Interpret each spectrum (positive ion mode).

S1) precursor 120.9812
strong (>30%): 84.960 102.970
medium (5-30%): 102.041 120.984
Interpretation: Probably not a sample metabolite as such: calcium adduct ion, CaCH5O4+. This scan alone may not settle the call. RT = 5.9 min

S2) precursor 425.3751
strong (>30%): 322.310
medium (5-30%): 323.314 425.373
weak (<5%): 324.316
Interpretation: Tentatively CCCCCCCCC=CCCCCCCCC(=O)NCCC[N+](C)(C)CC(=O)[O-] or a related isomer (C25H48N2O3, [M+H]+). RT = 6.0 min.
Annotated peaks: 425.373 C25H49N2O3+ precursor; 322.310 C21H40NO+
Ranked candidates for C25H48N2O3 [M+H]+: 69% CCCCCCCCC=CCCCCCCCC(=O)NCCC[N+](C)(C)CC(=O)[O-]; 31% something else

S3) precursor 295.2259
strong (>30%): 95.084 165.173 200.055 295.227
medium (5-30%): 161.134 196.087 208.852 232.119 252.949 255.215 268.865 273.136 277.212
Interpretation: Ion formula C18H31O3+; adduct and structure open. This scan alone may not settle the call. RT = 6.1 min

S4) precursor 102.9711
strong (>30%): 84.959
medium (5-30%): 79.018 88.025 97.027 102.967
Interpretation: Likely inorganic or metal-containing ion. This scan alone may not settle the call. RT = 6.0 min

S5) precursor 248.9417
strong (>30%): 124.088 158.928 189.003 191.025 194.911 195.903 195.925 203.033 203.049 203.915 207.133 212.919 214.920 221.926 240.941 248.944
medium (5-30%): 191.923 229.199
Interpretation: Mass differences fit 2 H2O to 212.919, 3 H2O to 194.911. RT = 5.9 min

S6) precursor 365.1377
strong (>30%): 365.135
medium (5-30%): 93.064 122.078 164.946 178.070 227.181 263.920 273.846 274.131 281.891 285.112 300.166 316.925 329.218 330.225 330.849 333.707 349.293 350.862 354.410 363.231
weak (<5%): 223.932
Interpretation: Ion formula C20H22NaO5+; adduct and structure open. Another ion of the same compound would help confirm this. RT = 5.9 min

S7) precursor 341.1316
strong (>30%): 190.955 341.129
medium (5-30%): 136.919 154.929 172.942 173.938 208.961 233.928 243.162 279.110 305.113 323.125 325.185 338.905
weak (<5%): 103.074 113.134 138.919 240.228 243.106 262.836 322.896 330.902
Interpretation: Mass differences fit 2 H2O to 305.113. RT = 5.5 min

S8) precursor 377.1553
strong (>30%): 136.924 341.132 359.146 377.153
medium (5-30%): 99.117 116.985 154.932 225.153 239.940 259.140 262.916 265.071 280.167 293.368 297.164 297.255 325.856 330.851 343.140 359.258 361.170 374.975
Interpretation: Mass differences fit H2O to 359.146, 2 H2O to 341.132. RT = 5.5 min

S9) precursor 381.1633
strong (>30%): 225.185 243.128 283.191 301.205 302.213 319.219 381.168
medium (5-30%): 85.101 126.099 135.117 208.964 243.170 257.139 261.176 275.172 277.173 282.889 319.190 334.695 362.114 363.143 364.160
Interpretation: Mass differences fit SO3 to 301.205. RT = 6.0 min

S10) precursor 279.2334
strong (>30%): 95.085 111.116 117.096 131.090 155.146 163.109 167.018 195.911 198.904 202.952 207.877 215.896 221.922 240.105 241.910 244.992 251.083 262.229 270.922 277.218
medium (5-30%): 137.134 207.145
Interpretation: Not annotated. RT = 5.9 min

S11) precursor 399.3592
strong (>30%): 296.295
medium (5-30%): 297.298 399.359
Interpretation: Likely pendecamaine, CCCCCCCCCCCCCCCC(=O)NCCC[N+](C)(C)CC(=O)[O-] or a close isomer (C23H46N2O3, [M+H]+). Class: Carboxylic acids and derivatives. RT = 5.8 min.
Annotated peaks: 399.359 C23H47N2O3+ precursor; 296.295 C19H38NO+
Ranked candidates for C23H46N2O3 [M+H]+: 80% pendecamaine, CCCCCCCCCCCCCCCC(=O)NCCC[N+](C)(C)CC(=O)[O-]; 20% something else

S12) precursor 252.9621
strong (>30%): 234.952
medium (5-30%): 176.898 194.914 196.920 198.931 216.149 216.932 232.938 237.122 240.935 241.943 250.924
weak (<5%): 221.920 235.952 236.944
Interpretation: Likely inorganic or metal-containing ion. This scan alone may not settle the call. RT = 5.5 min

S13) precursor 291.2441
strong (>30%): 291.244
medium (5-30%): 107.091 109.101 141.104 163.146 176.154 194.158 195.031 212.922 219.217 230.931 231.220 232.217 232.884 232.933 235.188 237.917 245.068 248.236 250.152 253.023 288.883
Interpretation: Mass differences fit HNCO to 248.236. RT = 5.7 min

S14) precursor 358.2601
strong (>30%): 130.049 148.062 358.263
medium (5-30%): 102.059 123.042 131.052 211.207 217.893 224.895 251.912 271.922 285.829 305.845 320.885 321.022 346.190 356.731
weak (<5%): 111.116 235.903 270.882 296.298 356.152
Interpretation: Tentatively 2-(tetradecanoylamino)pentanedioic acid, CCCCCCCCCCCCCC(=O)NC(CCC(=O)O)C(=O)O or a related isomer (C19H35NO5, [M+H]+). RT = 5.8 min.
Annotated peaks: 358.263 C19H36NO5+ precursor; 211.207 C14H27O+; 148.062 C5H10NO4+; 130.049 C5H8NO3+; 123.042 C7H7O2+; 111.116 C8H15+
Ranked candidates for C19H35NO5 [M+H]+: 45% 2-(tetradecanoylamino)pentanedioic acid, CCCCCCCCCCCCCC(=O)NC(CCC(=O)O)C(=O)O; 55% something else

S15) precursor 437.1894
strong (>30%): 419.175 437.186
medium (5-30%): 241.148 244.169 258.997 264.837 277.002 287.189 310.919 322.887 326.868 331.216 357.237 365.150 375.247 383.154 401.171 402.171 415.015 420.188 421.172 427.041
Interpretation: Mass differences fit 2 H2O to 401.171. Candidate ion formulas, none certain: C19H30N2NaO8+, score 0.57. Top candidate: [M+Na]+ of C19H30N2O8. RT = 6.2 min

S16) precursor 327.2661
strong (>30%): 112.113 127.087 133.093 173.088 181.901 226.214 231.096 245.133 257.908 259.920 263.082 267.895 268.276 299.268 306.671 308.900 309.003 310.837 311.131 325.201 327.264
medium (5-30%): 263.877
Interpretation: Best ion formula, uncertain: C18H35N2O3+. This scan alone may not settle the call. Much of the strong signal is not assigned to this ion. RT = 5.5 min

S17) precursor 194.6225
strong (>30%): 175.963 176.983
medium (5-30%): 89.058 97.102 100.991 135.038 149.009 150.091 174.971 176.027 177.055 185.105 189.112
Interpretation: Unknown. RT = 6.0 min

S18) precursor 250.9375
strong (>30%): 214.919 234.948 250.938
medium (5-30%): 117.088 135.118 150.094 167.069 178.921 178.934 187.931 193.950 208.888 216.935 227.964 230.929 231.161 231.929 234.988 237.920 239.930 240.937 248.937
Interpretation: No confident match or formula. RT = 5.7 min

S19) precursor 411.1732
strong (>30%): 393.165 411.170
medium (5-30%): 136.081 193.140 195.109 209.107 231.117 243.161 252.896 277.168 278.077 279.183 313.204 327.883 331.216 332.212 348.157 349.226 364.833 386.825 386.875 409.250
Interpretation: Mass differences fit H2O to 393.165, SO3 to 331.216. RT = 6.0 min

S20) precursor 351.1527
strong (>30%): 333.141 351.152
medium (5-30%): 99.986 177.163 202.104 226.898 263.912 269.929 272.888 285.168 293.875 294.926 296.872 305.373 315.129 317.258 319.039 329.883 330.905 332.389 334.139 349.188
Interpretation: Mass differences fit H2O to 333.141, 2 H2O to 315.129. RT = 5.6 min

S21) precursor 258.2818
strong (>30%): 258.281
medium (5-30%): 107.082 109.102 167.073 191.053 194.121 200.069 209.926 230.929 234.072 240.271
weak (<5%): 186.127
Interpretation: Best ion formula, uncertain: C16H36NO+. This scan alone may not settle the call. RT = 5.6 min

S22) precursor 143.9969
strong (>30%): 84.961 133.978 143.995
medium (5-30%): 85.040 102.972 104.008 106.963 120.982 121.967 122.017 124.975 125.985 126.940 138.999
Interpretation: Likely inorganic or metal-containing ion. RT = 5.6 min

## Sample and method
Organism or sample type: Homo sapiens
MS platform: maXis
Preparation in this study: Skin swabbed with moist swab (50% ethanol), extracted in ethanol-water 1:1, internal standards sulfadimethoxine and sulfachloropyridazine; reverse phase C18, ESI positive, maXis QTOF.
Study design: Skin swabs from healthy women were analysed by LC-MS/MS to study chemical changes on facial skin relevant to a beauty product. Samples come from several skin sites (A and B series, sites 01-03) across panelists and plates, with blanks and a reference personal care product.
Extract: ethanol-water 1:1
Clinical group: healthy
Method: C18 reverse phase, ESI positive, maXis
Material: facial skin swab
Study: Shiseido skin samples
